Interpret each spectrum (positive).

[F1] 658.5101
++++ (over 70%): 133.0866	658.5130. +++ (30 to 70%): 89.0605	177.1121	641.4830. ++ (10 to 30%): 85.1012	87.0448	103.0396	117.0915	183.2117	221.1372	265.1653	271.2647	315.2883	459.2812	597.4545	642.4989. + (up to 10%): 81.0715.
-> [M+NH4]+ of C33H68O11; a weak lead is C13-Alcohol-10-ethoxylate, CCCCCCCCCCCCCOCCOCCOCCOCCOCCOCCOCCOCCOCCOCCO or something close to it. Likely class: Organooxygen compounds. Eluted at 4.8 min.
Peak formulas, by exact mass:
  m/z 658.5130 C33H72NO11+ precursor
  m/z 459.2812 C20H43O11+
  m/z 271.2647 C17H35O2+
  m/z 265.1653 C12H25O6+
  m/z 183.2117 C13H27+
  m/z 177.1121 C8H17O4+
  m/z 133.0866 C6H13O3+
  m/z 117.0915 C6H13O2+
  m/z 103.0396 C4H7O3+
  m/z 89.0605 C4H9O2+
  m/z 87.0448 C4H7O2+
  m/z 85.1012 C6H13+
Structure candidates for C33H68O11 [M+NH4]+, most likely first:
  C13-Alcohol-10-ethoxylate, CCCCCCCCCCCCCOCCOCCOCCOCCOCCOCCOCCOCCOCCOCCO, p=0.22
  CC(C)CCCCCCCCCCOCCOCCOCCOCCOCCOCCOCCOCCOCCOCCO, p=0.07
  not listed, p=0.71

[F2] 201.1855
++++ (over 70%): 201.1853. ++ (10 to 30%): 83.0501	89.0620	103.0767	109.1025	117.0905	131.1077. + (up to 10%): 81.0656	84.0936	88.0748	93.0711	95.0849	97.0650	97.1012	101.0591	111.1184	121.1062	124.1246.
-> C12H25O2+; most likely C12H24O2 as [M+H]+. No structure assigned. Eluted at 4.9 min.

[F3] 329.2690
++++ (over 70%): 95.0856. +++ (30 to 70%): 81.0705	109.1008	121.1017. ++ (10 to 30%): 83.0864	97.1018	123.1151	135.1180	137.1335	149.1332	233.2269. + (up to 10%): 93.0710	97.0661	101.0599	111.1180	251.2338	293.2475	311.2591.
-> [M+H]+ of C19H36O4; a weak lead is Avocadene 1-acetate, C=CCCCCCCCCCCCC(O)CC(O)COC(C)=O or something close to it. Likely class: Fatty Acyls. Eluted at 4.9 min.
Peak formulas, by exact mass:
  m/z 311.2591 C19H35O3+ loss of H2O
  m/z 233.2269 C17H29+ loss of C2H8O4
  m/z 149.1332 C11H17+
  m/z 137.1335 C10H17+
  m/z 135.1180 C10H15+
  m/z 121.1017 C9H13+
  m/z 111.1180 C8H15+
  m/z 109.1008 C8H13+
  m/z 101.0599 C5H9O2+
  m/z 97.1018 C7H13+
  m/z 97.0661 C6H9O+
  m/z 95.0856 C7H11+
  m/z 93.0710 C7H9+
  m/z 83.0864 C6H11+
  m/z 81.0705 C6H9+
Structure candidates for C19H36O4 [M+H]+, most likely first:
  Avocadene 1-acetate, C=CCCCCCCCCCCCC(O)CC(O)COC(C)=O, p=0.66
  [(3R,5R)-1,3-dihydroxyheptadec-16-en-5-yl] acetate, C=CCCCCCCCCCCC(CC(O)CCO)OC(C)=O, p=0.07
  3,5-dihydroxyheptadec-16-enyl acetate, C=CCCCCCCCCCCC(O)CC(O)CCOC(C)=O, p=0.05
  1,5-dihydroxyheptadec-16-en-3-yl acetate, C=CCCCCCCCCCCC(O)CC(CCO)OC(C)=O, p=0.04
  not listed, p=0.18

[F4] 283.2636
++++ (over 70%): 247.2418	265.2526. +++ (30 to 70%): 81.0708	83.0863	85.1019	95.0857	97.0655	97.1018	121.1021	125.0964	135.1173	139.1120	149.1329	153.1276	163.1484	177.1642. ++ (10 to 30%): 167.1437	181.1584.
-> Ion formula C18H35O2+; adduct and structure open. Eluted at 4.9 min.
Peak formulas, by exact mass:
  m/z 167.1437 C11H19O+
  m/z 153.1276 C10H17O+
  m/z 149.1329 C11H17+
  m/z 139.1120 C9H15O+
  m/z 135.1173 C10H15+
  m/z 125.0964 C8H13O+
  m/z 121.1021 C9H13+
  m/z 97.1018 C7H13+
  m/z 97.0655 C6H9O+
  m/z 95.0857 C7H11+
  m/z 85.1019 C6H13+
  m/z 83.0863 C6H11+
  m/z 81.0708 C6H9+

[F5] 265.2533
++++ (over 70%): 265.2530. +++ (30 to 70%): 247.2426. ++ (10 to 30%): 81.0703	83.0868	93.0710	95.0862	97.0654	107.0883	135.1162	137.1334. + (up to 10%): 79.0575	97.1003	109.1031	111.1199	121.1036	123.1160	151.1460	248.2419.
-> Ion formula probably C18H33O+. This scan alone may not settle the call. Eluted at 4.9 min.
Peak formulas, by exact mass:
  m/z 265.2530 C18H33O+ precursor
  m/z 247.2426 C18H31+ loss of H2O
  m/z 137.1334 C10H17+
  m/z 97.0654 C6H9O+
  m/z 95.0862 C7H11+
  m/z 93.0710 C7H9+
  m/z 83.0868 C6H11+
  m/z 81.0703 C6H9+

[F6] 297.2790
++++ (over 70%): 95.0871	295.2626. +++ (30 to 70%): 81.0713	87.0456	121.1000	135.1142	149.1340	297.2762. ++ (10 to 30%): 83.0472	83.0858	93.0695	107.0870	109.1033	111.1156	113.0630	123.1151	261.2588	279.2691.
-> Ion formula C19H37O2+; adduct and structure open. Eluted at 5.0 min.

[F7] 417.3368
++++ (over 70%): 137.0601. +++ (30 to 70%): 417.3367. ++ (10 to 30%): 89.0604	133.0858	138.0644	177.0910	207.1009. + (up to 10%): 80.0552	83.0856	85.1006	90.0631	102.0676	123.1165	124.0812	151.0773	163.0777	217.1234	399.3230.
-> Ion formula probably C27H45O3+. Eluted at 5.0 min.
Peak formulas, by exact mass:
  m/z 417.3367 C27H45O3+ precursor
  m/z 217.1234 C14H17O2+
  m/z 177.0910 C11H13O2+
  m/z 137.0601 C8H9O2+
  m/z 123.1165 C9H15+

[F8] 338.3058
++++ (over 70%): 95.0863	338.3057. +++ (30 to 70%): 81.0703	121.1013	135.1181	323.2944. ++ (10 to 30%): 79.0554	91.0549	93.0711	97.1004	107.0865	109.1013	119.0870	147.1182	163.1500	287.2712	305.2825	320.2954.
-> C21H40NO2+; most likely C21H39NO2 as [M+H]+. No structure assigned. Eluted at 5.1 min.
Peak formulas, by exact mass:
  m/z 338.3057 C21H40NO2+ precursor
  m/z 320.2954 C21H38NO+ loss of H2O
  m/z 147.1182 C11H15+
  m/z 135.1181 C10H15+
  m/z 121.1013 C9H13+
  m/z 119.0870 C9H11+
  m/z 109.1013 C8H13+
  m/z 107.0865 C8H11+
  m/z 95.0863 C7H11+
  m/z 93.0711 C7H9+
  m/z 91.0549 C7H7+
  m/z 81.0703 C6H9+
  m/z 79.0554 C6H7+

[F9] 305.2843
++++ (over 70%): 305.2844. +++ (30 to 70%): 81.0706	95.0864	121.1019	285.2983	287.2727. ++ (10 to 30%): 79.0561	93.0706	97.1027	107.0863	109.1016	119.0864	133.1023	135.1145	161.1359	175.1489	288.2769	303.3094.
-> Ion formula C21H37O+; adduct and structure open. Eluted at 5.1 min.
Peak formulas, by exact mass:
  m/z 305.2844 C21H37O+ precursor
  m/z 175.1489 C13H19+
  m/z 133.1023 C10H13+
  m/z 121.1019 C9H13+
  m/z 119.0864 C9H11+
  m/z 109.1016 C8H13+
  m/z 107.0863 C8H11+
  m/z 95.0864 C7H11+
  m/z 93.0706 C7H9+
  m/z 81.0706 C6H9+

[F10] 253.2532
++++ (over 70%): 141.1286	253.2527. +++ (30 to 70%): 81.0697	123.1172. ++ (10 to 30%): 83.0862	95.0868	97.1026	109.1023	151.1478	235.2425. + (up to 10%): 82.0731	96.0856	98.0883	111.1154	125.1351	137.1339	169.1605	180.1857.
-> C17H33O+; most likely C17H32O as [M+H]+. No structure assigned. Eluted at 5.1 min.
Peak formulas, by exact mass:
  m/z 253.2527 C17H33O+ precursor
  m/z 235.2425 C17H31+ loss of H2O
  m/z 151.1478 C11H19+
  m/z 141.1286 C9H17O+
  m/z 137.1339 C10H17+
  m/z 123.1172 C9H15+
  m/z 109.1023 C8H13+
  m/z 95.0868 C7H11+
  m/z 83.0862 C6H11+
  m/z 81.0697 C6H9+

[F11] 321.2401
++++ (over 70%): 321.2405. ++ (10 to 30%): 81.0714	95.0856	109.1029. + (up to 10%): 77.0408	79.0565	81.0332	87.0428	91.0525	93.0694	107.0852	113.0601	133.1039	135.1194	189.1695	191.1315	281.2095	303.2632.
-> Ion formula C18H34NaO3+; adduct and structure open. Another ion of the same compound would help confirm this. Eluted at 5.1 min.

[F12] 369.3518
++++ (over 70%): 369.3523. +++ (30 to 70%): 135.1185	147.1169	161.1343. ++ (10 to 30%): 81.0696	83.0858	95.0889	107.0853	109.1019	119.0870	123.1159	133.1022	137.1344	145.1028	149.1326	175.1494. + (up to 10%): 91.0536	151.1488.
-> Small ions: 151.1488 C11H19+, 149.1326 C11H17+, 133.1022 C10H13+, 109.1019 C8H13+, 83.0858 C6H11+. Formula: undetermined. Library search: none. Eluted at 5.2 min.

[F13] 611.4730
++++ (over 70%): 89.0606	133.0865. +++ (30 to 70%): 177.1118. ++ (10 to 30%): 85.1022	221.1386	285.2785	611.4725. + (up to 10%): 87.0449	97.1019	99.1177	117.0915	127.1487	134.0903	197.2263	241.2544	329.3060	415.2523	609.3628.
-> [M+H]+ of C32H66O10; a weak lead is CCCCCCCCCCCCCCOCCOCCOCCOCCOCCOCCOCCOCCOCCO or something close to it. Likely class: Organooxygen compounds. Eluted at 5.2 min.
Peak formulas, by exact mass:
  m/z 611.4725 C32H67O10+ precursor
  m/z 329.3060 C20H41O3+
  m/z 241.2544 C16H33O+
  m/z 221.1386 C10H21O5+
  m/z 197.2263 C14H29+
  m/z 133.0865 C6H13O3+
  m/z 127.1487 C9H19+
  m/z 117.0915 C6H13O2+
  m/z 99.1177 C7H15+
  m/z 97.1019 C7H13+
  m/z 89.0606 C4H9O2+
  m/z 87.0449 C4H7O2+
  m/z 85.1022 C6H13+
Structure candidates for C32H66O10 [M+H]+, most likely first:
  CCCCCCCCCCCCCCOCCOCCOCCOCCOCCOCCOCCOCCOCCO, p=0.30
  not listed, p=0.70

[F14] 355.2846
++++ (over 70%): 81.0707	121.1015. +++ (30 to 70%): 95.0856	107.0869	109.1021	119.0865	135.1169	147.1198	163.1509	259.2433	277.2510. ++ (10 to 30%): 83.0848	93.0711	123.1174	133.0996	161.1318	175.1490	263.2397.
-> C21H39O4+; most likely C21H38O4 as [M+H]+. No structure assigned. Eluted at 5.2 min.
Peak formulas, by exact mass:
  m/z 259.2433 C19H31+ loss of C2H8O4
  m/z 175.1490 C13H19+
  m/z 135.1169 C10H15+
  m/z 123.1174 C9H15+
  m/z 121.1015 C9H13+
  m/z 119.0865 C9H11+
  m/z 109.1021 C8H13+
  m/z 107.0869 C8H11+
  m/z 95.0856 C7H11+
  m/z 93.0711 C7H9+
  m/z 81.0707 C6H9+

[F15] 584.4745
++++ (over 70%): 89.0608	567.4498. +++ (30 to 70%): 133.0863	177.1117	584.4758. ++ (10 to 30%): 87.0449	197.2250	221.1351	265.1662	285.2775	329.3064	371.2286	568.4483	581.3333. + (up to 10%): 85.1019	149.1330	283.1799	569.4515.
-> [M+NH4]+ of C30H62O9; a weak lead is CCCCCCCCCCCCCCOCCOCCOCCOCCOCCOCCOCCOCCO or something close to it. Likely class: Organooxygen compounds. Eluted at 5.2 min.
Peak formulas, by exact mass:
  m/z 584.4758 C30H66NO9+ precursor
  m/z 567.4498 C30H63O9+ loss of NH3
  m/z 371.2286 C16H35O9+
  m/z 265.1662 C12H25O6+
  m/z 149.1330 C11H17+
  m/z 133.0863 C6H13O3+
  m/z 89.0608 C4H9O2+
  m/z 87.0449 C4H7O2+
  m/z 85.1019 C6H13+
Structure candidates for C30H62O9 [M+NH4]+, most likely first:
  CCCCCCCCCCCCCCOCCOCCOCCOCCOCCOCCOCCOCCO, p=0.41
  not listed, p=0.59

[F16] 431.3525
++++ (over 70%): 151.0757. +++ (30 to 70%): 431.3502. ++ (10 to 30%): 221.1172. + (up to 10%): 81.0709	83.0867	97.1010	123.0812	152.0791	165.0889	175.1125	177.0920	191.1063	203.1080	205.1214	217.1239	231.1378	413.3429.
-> Candidate ion formulas, none certain: C28H47O3+ 0.94. Assuming C28H47O3+: fragment formulas: 413.3429 C28H45O2+, 221.1172 C13H17O3+, 217.1239 C14H17O2+, 177.0920 C11H13O2+, 151.0757 C9H11O2+, 97.1010 C7H13+. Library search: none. Eluted at 5.3 min.

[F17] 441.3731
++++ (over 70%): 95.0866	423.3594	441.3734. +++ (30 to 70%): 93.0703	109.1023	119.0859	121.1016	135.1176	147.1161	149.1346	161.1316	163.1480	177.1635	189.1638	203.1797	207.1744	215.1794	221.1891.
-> Ion formula C30H49O2+; adduct and structure open. Likely class: Prenol lipids. Eluted at 5.3 min.
Peak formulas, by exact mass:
  m/z 441.3734 C30H49O2+ precursor
  m/z 215.1794 C16H23+
  m/z 207.1744 C14H23O+
  m/z 203.1797 C15H23+
  m/z 189.1638 C14H21+
  m/z 163.1480 C12H19+
  m/z 135.1176 C10H15+
  m/z 121.1016 C9H13+
  m/z 119.0859 C9H11+
  m/z 109.1023 C8H13+
  m/z 95.0866 C7H11+
  m/z 93.0703 C7H9+

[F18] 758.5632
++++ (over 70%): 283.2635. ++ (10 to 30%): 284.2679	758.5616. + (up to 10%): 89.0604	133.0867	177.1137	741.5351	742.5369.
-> Likely CCCCCCCCCCCCCCCC(=O)OCCOCCOCCOCCOCCOCCOCCOCCOCCOCCOCCO or a close isomer (C38H76O13, [M+NH4]+). Likely class: Fatty Acyls. Eluted at 5.4 min.
Peak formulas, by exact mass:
  m/z 758.5616 C38H80NO13+ precursor
  m/z 283.2635 C18H35O2+
  m/z 133.0867 C6H13O3+
  m/z 89.0604 C4H9O2+
Structure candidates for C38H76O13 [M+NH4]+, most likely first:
  CCCCCCCCCCCCCCCC(=O)OCCOCCOCCOCCOCCOCCOCCOCCOCCOCCOCCO, p=0.72
  not listed, p=0.28

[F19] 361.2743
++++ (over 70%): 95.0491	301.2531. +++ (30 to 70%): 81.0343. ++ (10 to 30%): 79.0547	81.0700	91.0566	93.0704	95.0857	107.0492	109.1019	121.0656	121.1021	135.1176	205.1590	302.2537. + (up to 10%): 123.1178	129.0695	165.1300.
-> Ion formula probably C23H37O3+. Eluted at 5.5 min.
Peak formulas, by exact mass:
  m/z 301.2531 C21H33O+ loss of C2H4O2
  m/z 205.1590 C14H21O+
  m/z 135.1176 C10H15+
  m/z 129.0695 C10H9+
  m/z 123.1178 C9H15+
  m/z 121.1021 C9H13+
  m/z 121.0656 C8H9O+
  m/z 109.1019 C8H13+
  m/z 107.0492 C7H7O+
  m/z 95.0857 C7H11+
  m/z 95.0491 C6H7O+
  m/z 93.0704 C7H9+
  m/z 81.0700 C6H9+
  m/z 81.0343 C5H5O+
  m/z 79.0547 C6H7+

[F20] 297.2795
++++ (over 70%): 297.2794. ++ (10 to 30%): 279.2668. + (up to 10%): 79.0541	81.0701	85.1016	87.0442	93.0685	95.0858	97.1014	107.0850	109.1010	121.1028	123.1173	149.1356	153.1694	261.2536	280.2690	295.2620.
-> Ion formula C19H37O2+; adduct and structure open. Eluted at 5.5 min.

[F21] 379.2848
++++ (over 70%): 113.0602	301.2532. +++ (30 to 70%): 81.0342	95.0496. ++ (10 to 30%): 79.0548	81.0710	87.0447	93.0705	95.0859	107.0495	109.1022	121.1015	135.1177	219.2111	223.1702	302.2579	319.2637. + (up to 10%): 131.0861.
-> [M+H]+ of C23H38O4; a weak lead is Persenone A, CCCCCC=CCC=CCCCCCC=CC(=O)CC(O)COC(C)=O or something close to it. Eluted at 5.6 min.
Peak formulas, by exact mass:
  m/z 319.2637 C21H35O2+ loss of C2H4O2
  m/z 301.2532 C21H33O+ loss of C2H6O3
  m/z 223.1702 C14H23O2+
  m/z 219.2111 C16H27+
  m/z 135.1177 C10H15+
  m/z 131.0861 C10H11+
  m/z 121.1015 C9H13+
  m/z 113.0602 C6H9O2+
  m/z 109.1022 C8H13+
  m/z 107.0495 C7H7O+
  m/z 95.0859 C7H11+
  m/z 95.0496 C6H7O+
  m/z 93.0705 C7H9+
  m/z 87.0447 C4H7O2+
  m/z 81.0710 C6H9+
  m/z 81.0342 C5H5O+
  m/z 79.0548 C6H7+
Structure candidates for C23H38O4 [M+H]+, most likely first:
  Persenone A, CCCCCC=CCC=CCCCCCC=CC(=O)CC(O)COC(C)=O, p=0.52
  not listed, p=0.48

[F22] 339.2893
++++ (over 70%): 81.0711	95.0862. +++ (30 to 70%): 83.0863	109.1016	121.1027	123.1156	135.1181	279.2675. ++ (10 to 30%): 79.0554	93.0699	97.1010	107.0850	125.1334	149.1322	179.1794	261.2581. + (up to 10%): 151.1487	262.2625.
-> C21H39O3+; most likely C21H40O4 as [M+H-H2O]+. No structure assigned. Likely class: Glycerolipids. Eluted at 5.6 min.
Peak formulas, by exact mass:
  m/z 261.2581 C19H33+ loss of C2H6O3
  m/z 179.1794 C13H23+
  m/z 151.1487 C11H19+
  m/z 149.1322 C11H17+
  m/z 135.1181 C10H15+
  m/z 125.1334 C9H17+
  m/z 121.1027 C9H13+
  m/z 109.1016 C8H13+
  m/z 107.0850 C8H11+
  m/z 97.1010 C7H13+
  m/z 95.0862 C7H11+
  m/z 93.0699 C7H9+
  m/z 83.0863 C6H11+
  m/z 81.0711 C6H9+
  m/z 79.0554 C6H7+

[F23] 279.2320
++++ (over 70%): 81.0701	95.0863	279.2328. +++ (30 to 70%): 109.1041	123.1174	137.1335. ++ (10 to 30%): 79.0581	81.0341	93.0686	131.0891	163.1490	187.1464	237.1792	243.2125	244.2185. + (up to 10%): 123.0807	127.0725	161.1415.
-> Likely the lipid FA 18:3 (C18H30O2, [M+H]+). Eluted at 5.6 min.
Peak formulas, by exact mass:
  m/z 279.2328 C18H31O2+ precursor
  m/z 243.2125 C18H27+ loss of 2 H2O
  m/z 163.1490 C12H19+
  m/z 137.1335 C10H17+
  m/z 123.1174 C9H15+
  m/z 123.0807 C8H11O+
  m/z 95.0863 C7H11+
  m/z 81.0701 C6H9+
  m/z 81.0341 C5H5O+

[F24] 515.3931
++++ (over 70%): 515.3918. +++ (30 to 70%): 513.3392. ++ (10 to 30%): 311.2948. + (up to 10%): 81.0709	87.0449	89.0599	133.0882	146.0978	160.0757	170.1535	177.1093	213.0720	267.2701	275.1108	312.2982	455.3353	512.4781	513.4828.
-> Ion formula C27H56NaO7+; adduct and structure open. Another ion of the same compound would help confirm this. Eluted at 5.8 min.

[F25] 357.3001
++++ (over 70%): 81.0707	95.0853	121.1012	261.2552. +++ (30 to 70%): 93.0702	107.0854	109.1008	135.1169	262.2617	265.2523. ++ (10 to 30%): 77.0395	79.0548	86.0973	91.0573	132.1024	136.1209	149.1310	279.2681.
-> Small ions: 135.1169 C10H15+, 132.1024 C6H14NO2+, 121.1012 C9H13+, 93.0702 C7H9+, 86.0973 C5H12N+, 81.0707 C6H9+, 79.0548 C6H7+. Possible markers: 86.0973 (leucine or isoleucine immonium). Formula: undetermined. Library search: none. Eluted at 5.8 min.

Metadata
Species: Homo sapiens
Instrument: maXis
Study design: Fecal samples from American Gut Project participants, a subset chosen for high or low plant consumption.
Preparation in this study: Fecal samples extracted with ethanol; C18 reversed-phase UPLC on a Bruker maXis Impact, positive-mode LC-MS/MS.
Material: feces
Extract: ethanol
Method: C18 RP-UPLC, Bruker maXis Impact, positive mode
Dataset: AGP high/low plant consumption subset
